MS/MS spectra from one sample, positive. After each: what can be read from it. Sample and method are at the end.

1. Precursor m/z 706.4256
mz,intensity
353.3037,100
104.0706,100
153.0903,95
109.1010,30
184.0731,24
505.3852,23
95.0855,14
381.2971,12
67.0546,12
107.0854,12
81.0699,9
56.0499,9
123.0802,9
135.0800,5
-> Low-mass fragments fit 135.0800 C9H11O+, 123.0802 C8H11O+, 109.1010 C8H13+, 107.0854 C8H11+, 104.0706 C4H10NO2+, 95.0855 C7H11+, 81.0699 C6H9+, 67.0546 C5H7+, 56.0499 C3H6N+. Observed at 21.3 min.

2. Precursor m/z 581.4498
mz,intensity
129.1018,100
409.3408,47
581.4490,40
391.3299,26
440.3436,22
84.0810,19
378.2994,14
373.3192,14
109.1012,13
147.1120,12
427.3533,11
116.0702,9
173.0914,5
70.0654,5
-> Best ion formula, uncertain: C33H61N2O6+. Likely class: Carboxylic acids and derivatives. (p = 0.87). Observed at 20.6 min.
Peak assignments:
  m/z 70.0654 C4H8N+
  m/z 84.0810 C5H10N+
  m/z 109.1012 C8H13+
  m/z 116.0702 C5H10NO2+
  m/z 129.1018 C6H13N2O+
  m/z 147.1120 C6H15N2O2+
  m/z 173.0914 C7H13N2O3+
  m/z 378.2994 C23H40NO3+
  m/z 391.3299 C24H43N2O2+
  m/z 409.3408 C24H45N2O3+
  m/z 427.3533 C24H47N2O4+
  m/z 581.4490 C33H61N2O6+ (precursor)

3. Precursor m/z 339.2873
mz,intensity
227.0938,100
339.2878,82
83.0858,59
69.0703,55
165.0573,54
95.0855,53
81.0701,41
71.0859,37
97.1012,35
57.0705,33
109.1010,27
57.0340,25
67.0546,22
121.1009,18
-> Composition C21H39O3+; not identified further. Likely class: Glycerolipids. (p = 0.99). Observed at 20.1 min.
Peak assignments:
  m/z 57.0340 C3H5O+
  m/z 57.0705 C4H9+
  m/z 67.0546 C5H7+
  m/z 69.0703 C5H9+
  m/z 71.0859 C5H11+
  m/z 81.0701 C6H9+
  m/z 83.0858 C6H11+
  m/z 95.0855 C7H11+
  m/z 97.1012 C7H13+
  m/z 109.1010 C8H13+
  m/z 121.1009 C9H13+
  m/z 339.2878 C21H39O3+ (precursor)

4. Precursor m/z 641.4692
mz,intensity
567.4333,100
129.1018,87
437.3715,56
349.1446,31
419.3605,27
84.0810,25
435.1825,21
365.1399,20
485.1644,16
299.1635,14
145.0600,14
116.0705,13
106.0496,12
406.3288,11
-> Low-mass fragments fit 145.0600 C5H9N2O3+, 129.1018 C6H13N2O+, 116.0705 C5H10NO2+, 106.0496 C3H8NO3+, 84.0810 C5H10N+. Commonly read as 84.0810 (lysine or pipecolate immonium), though other structures fit. Observed at 20.8 min.

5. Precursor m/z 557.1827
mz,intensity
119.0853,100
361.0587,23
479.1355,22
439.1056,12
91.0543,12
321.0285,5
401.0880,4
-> Low-mass fragments fit 119.0853 C9H11+, 91.0543 C7H7+. Observed at 20.3 min.

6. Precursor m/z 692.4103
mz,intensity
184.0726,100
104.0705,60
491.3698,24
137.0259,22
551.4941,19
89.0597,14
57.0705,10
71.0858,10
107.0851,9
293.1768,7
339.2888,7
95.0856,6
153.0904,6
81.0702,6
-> Low-mass fragments fit 107.0851 C8H11+, 104.0705 C4H10NO2+, 95.0856 C7H11+, 89.0597 C4H9O2+, 81.0702 C6H9+, 71.0858 C5H11+, 57.0705 C4H9+. Observed at 21.0 min.

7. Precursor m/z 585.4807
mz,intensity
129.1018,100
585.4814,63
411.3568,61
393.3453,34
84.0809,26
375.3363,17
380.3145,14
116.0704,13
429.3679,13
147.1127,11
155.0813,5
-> Low-mass fragments fit 147.1127 C6H15N2O2+, 129.1018 C6H13N2O+, 116.0704 C5H10NO2+, 84.0809 C5H10N+. Commonly read as 84.0809 (lysine or pipecolate immonium), though other structures fit. Observed at 21.3 min.

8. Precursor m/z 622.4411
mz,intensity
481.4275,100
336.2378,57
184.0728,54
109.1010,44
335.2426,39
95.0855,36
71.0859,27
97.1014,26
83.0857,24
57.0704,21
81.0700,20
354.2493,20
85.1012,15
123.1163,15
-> Composition C32H65NO8P+; not identified further. (p = 1.00). Observed at 21.3 min.
Peak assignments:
  m/z 57.0704 C4H9+
  m/z 71.0859 C5H11+
  m/z 81.0700 C6H9+
  m/z 83.0857 C6H11+
  m/z 85.1012 C6H13+
  m/z 95.0855 C7H11+
  m/z 97.1014 C7H13+
  m/z 109.1010 C8H13+
  m/z 184.0728 C5H15NO4P+

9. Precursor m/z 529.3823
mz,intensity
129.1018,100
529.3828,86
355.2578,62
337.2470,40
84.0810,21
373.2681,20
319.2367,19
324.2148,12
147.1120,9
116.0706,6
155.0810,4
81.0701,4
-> Ranked ion formulas (unconfirmed): C28H53N2O7+ (89% of fragment height). The first would be C28H52N2O7 as [M+H]+. Under C28H53N2O7+: assigned ions: 373.2681 C19H37N2O5+, 355.2578 C19H35N2O4+, 337.2470 C19H33N2O3+, 155.0810 C7H11N2O2+, 147.1120 C6H15N2O2+, 129.1018 C6H13N2O+, 116.0706 C5H10NO2+, 84.0810 C5H10N+, 81.0701 C6H9+. Observed at 21.5 min.

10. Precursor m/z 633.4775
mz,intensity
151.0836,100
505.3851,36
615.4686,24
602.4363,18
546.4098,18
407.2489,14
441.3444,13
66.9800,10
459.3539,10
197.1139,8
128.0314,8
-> Losses from the precursor: H2O to 615.4686, CH5N to 602.4363. Observed at 21.5 min.

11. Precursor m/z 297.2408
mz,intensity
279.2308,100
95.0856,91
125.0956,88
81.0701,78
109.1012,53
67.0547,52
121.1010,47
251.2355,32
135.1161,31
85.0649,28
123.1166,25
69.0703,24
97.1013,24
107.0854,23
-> Tentatively the lipid FA 18:2;O (C18H32O3, [M+H]+). (p = 0.53). Observed at 21.6 min.
Peak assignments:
  m/z 67.0547 C5H7+
  m/z 69.0703 C5H9+
  m/z 81.0701 C6H9+
  m/z 85.0649 C5H9O+
  m/z 95.0856 C7H11+
  m/z 97.1013 C7H13+
  m/z 107.0854 C8H11+
  m/z 109.1012 C8H13+
  m/z 121.1010 C9H13+
  m/z 125.0956 C8H13O+
  m/z 135.1161 C10H15+
  m/z 279.2308 C18H31O2+ (loss of H2O)

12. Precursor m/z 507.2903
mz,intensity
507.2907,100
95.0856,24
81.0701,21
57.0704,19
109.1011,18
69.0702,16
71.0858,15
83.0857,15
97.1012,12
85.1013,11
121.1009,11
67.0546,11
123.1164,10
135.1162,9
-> Best ion formula, uncertain: C26H44NaO8+. (p = 0.53). Observed at 20.5 min.
Peak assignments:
  m/z 57.0704 C4H9+
  m/z 67.0546 C5H7+
  m/z 69.0702 C5H9+
  m/z 71.0858 C5H11+
  m/z 81.0701 C6H9+
  m/z 83.0857 C6H11+
  m/z 85.1013 C6H13+
  m/z 95.0856 C7H11+
  m/z 97.1012 C7H13+
  m/z 109.1011 C8H13+
  m/z 121.1009 C9H13+
  m/z 135.1162 C10H15+
  m/z 507.2907 C26H44NaO8+ (precursor)

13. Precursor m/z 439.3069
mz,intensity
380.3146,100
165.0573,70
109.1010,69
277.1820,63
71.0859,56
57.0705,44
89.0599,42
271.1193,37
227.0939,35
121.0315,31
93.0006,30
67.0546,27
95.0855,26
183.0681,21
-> Low-mass fragments fit 109.1010 C8H13+, 95.0855 C7H11+, 89.0599 C4H9O2+, 71.0859 C5H11+, 67.0546 C5H7+, 57.0705 C4H9+. Commonly read as 89.0599 (polyethylene glycol unit), though other structures fit. Observed at 21.2 min.

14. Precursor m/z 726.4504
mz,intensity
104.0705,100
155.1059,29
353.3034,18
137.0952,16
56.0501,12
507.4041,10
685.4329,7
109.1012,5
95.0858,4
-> Low-mass fragments fit 104.0705 C4H10NO2+, 56.0501 C3H6N+. Ranked ion formulas (unconfirmed): C37H64N3O11+ (84% of fragment height). Observed at 20.9 min.

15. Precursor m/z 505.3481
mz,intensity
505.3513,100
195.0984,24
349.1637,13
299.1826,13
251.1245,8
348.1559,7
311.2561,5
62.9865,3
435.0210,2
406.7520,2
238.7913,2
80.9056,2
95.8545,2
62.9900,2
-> Ion C28H50NaO6+, likely [M+Na]+ of C28H50O6; structure open. A better scan would help confirm this. (p = 0.75). Observed at 21.2 min.
Peak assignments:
  m/z 195.0984 C9H16NaO3+
  m/z 251.1245 C12H20NaO4+
  m/z 299.1826 C14H28NaO5+
  m/z 311.2561 C17H36NaO3+
  m/z 505.3513 C28H50NaO6+ (precursor)

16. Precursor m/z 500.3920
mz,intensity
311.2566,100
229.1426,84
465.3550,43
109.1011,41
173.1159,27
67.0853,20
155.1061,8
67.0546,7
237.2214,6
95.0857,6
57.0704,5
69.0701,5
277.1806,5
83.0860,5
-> Ion C28H54NO6+, likely [M+NH4]+ of C28H50O6; structure open. Likely class: Glycerolipids. (p = 0.95). Observed at 21.4 min.
Peak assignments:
  m/z 57.0704 C4H9+
  m/z 67.0546 C5H7+
  m/z 69.0701 C5H9+
  m/z 83.0860 C6H11+
  m/z 95.0857 C7H11+
  m/z 109.1011 C8H13+
  m/z 155.1061 C9H15O2+
  m/z 229.1426 C12H21O4+
  m/z 237.2214 C16H29O+
  m/z 311.2566 C19H35O3+
  m/z 465.3550 C28H49O5+ (loss of H2O + NH3)

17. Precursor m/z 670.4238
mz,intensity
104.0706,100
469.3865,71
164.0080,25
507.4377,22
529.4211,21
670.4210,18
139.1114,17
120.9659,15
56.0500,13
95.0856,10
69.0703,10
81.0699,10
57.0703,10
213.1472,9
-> Low-mass fragments fit 139.1114 C9H15O+, 104.0706 C4H10NO2+, 95.0856 C7H11+, 81.0699 C6H9+, 69.0703 C5H9+, 57.0703 C4H9+, 56.0500 C3H6N+. Ranked ion formulas (unconfirmed): C34H60N3O10+ (83% of fragment height). Observed at 21.2 min.

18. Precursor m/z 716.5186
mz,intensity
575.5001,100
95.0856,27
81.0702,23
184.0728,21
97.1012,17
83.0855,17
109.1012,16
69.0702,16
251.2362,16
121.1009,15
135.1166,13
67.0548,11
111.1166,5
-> Composition C39H75NO8P+; not identified further. Likely class: Glycerophospholipids. (p = 1.00). Observed at 20.7 min.
Peak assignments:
  m/z 67.0548 C5H7+
  m/z 69.0702 C5H9+
  m/z 81.0702 C6H9+
  m/z 83.0855 C6H11+
  m/z 95.0856 C7H11+
  m/z 97.1012 C7H13+
  m/z 109.1012 C8H13+
  m/z 111.1166 C8H15+
  m/z 121.1009 C9H13+
  m/z 135.1166 C10H15+
  m/z 184.0728 C5H15NO4P+
  m/z 251.2362 C17H31O+

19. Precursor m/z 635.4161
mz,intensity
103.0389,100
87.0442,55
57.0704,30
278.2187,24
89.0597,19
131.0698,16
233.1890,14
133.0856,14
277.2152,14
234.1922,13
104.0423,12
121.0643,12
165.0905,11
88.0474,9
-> Ion C32H60NO11+, likely [M+NH4]+ of C32H56O11; structure open. The selected precursor is its M+1 isotope peak. (p = 0.90). Observed at 20.3 min.

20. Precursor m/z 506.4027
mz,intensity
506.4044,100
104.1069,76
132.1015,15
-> Low-mass fragments fit 132.1015 C6H14NO2+, 104.1069 C5H14NO+. Commonly read as 104.1069 (choline), though other structures fit. Ranked ion formulas (unconfirmed): C27H56NO7+ (75% of fragment height). Observed at 20.2 min.

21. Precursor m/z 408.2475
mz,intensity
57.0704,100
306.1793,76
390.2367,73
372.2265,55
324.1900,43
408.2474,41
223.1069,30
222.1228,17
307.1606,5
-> Best ion formula, uncertain: C21H34N3O5+. (p = 0.83). Observed at 21.0 min.
Peak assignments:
  m/z 57.0704 C4H9+
  m/z 222.1228 C11H16N3O2+
  m/z 223.1069 C11H15N2O3+
  m/z 372.2265 C21H30N3O3+ (loss of 2 H2O)
  m/z 390.2367 C21H32N3O4+ (loss of H2O)
  m/z 408.2474 C21H34N3O5+ (precursor)

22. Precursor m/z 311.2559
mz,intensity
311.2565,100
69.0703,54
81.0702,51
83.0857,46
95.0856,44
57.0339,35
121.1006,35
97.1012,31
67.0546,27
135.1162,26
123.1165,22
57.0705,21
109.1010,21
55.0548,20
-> Tentatively the lipid MG 16:1 (C19H36O4, [M+H-H2O]+). (p = 0.53). Observed at 20.0 min.
Peak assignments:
  m/z 55.0548 C4H7+
  m/z 57.0339 C3H5O+
  m/z 57.0705 C4H9+
  m/z 67.0546 C5H7+
  m/z 69.0703 C5H9+
  m/z 81.0702 C6H9+
  m/z 83.0857 C6H11+
  m/z 95.0856 C7H11+
  m/z 97.1012 C7H13+
  m/z 109.1010 C8H13+
  m/z 121.1006 C9H13+
  m/z 135.1162 C10H15+
  m/z 311.2565 C19H35O3+ (precursor)

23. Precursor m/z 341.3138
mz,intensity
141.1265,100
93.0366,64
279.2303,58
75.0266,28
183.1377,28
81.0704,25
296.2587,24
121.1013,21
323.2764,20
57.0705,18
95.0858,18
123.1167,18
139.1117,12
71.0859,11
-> Low-mass fragments fit 139.1117 C9H15O+, 121.1013 C9H13+, 95.0858 C7H11+, 81.0704 C6H9+, 71.0859 C5H11+. Observed at 20.0 min.

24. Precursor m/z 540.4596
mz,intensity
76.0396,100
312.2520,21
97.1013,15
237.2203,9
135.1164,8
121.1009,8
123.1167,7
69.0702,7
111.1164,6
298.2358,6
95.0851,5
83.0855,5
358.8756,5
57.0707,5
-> [M+H]+ of C32H61NO5; a weak lead is CC(C)CCCCCCCCCCCC(=O)OC(CCCCCCCCCC(C)C)CC(=O)NCC(=O)O or something close to it. Likely class: Carboxylic acids and derivatives. (p = 0.52). Observed at 20.5 min.
Peak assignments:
  m/z 57.0707 C4H9+
  m/z 69.0702 C5H9+
  m/z 76.0396 C2H6NO2+
  m/z 83.0855 C6H11+
  m/z 95.0851 C7H11+
  m/z 97.1013 C7H13+
  m/z 111.1164 C8H15+
  m/z 121.1009 C9H13+
  m/z 135.1164 C10H15+
  m/z 237.2203 C16H29O+
  m/z 312.2520 C18H34NO3+
Candidates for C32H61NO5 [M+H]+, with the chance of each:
  13% CC(C)CCCCCCCCCCCC(=O)OC(CCCCCCCCCC(C)C)CC(=O)NCC(=O)O
  8% 2-(8-pentadecanoyloxypentadecanoylamino)acetic acid, CCCCCCCCCCCCCCC(=O)OC(CCCCCCC)CCCCCCC(=O)NCC(=O)O
  5% 2-(8-tetradecanoyloxyhexadecanoylamino)acetic acid, CCCCCCCCCCCCCC(=O)OC(CCCCCCCC)CCCCCCC(=O)NCC(=O)O
  4% CC(C)CCCCCCCCCCC(=O)OC(CCCCCCCCCCC(C)C)CC(=O)NCC(=O)O
  70% none of these

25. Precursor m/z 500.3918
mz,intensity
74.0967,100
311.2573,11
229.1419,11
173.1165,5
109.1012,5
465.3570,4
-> Ranked ion formulas (unconfirmed): C28H54NO6+ (61% of fragment height). Under C28H54NO6+: assigned ions: 465.3570 C28H49O5+, 311.2573 C19H35O3+, 173.1165 C9H17O3+, 109.1012 C8H13+, 74.0967 C4H12N+. Observed at 20.5 min.

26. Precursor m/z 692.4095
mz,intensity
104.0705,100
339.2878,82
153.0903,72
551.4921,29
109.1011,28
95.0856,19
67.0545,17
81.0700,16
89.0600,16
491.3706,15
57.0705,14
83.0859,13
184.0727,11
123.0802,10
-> Low-mass fragments fit 123.0802 C8H11O+, 109.1011 C8H13+, 104.0705 C4H10NO2+, 95.0856 C7H11+, 89.0600 C4H9O2+, 83.0859 C6H11+, 81.0700 C6H9+, 67.0545 C5H7+, 57.0705 C4H9+. Commonly read as 89.0600 (polyethylene glycol unit), though other structures fit. Ranked ion formulas (unconfirmed): C34H63NO11P+ (94% of fragment height). Observed at 20.2 min.

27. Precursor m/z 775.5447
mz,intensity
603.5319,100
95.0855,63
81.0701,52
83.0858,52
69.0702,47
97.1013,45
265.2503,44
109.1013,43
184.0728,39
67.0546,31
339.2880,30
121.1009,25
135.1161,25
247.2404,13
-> Low-mass fragments fit 135.1161 C10H15+, 121.1009 C9H13+, 109.1013 C8H13+, 97.1013 C7H13+, 95.0855 C7H11+, 83.0858 C6H11+, 81.0701 C6H9+, 69.0702 C5H9+, 67.0546 C5H7+. Observed at 21.2 min.

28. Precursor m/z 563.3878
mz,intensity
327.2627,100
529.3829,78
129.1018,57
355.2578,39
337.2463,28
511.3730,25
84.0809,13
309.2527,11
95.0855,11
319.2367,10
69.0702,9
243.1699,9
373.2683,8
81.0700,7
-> Low-mass fragments fit 129.1018 C6H13N2O+, 95.0855 C7H11+, 84.0809 C5H10N+, 81.0700 C6H9+, 69.0702 C5H9+. Ranked ion formulas (unconfirmed): C28H55N2O9+ (91% of fragment height). Observed at 21.5 min.

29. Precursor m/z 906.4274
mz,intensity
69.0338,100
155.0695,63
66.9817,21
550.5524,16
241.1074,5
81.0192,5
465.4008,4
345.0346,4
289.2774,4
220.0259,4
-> Best ion formula, uncertain: C42H68NO20+. (p = 0.55). Observed at 21.0 min.
Peak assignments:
  m/z 69.0338 C4H5O+
  m/z 155.0695 C8H11O3+
  m/z 241.1074 C12H17O5+
Candidates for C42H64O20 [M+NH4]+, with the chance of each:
  10% COC1CC(OC2CCC3(C=O)C4CC(O)C5(C)C(C6=CC(=O)OC6)CCC5(O)C4CCC3(O)C2)OC(C)C1OC1OC(COC2OC(CO)C(O)C(O)C2O)C(O)C(O)C1O
  5% COC1CC(OC2CCC3(C(=O)O)C4CCC5(C)C(C6=CC(=O)OC6)CCC5(O)C4CCC3(O)C2)OC(C)C1OC1OC(COC2OC(CO)C(O)C(O)C2O)C(O)C(O)C1O
  5% COC1CC(OC2CCC3(C=O)C4CCC5(C)C(C6=CC(=O)OC6)C(O)CC5(O)C4CCC3(O)C2)OC(C)C1OC1OC(COC2OC(CO)C(O)C(O)C2O)C(O)C(O)C1O
  80% none of these

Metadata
Sample origin: Roseibacterium elongatum
Acquired on: Q Exactive Plus
Preparation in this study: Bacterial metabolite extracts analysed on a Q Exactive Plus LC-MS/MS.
Material: bacterial metabolite extract
Setting: Wadden Sea isolate
Project: microbeMASST submission MPI Bremen
Tags: Bacteria, Metabolite extract
Repository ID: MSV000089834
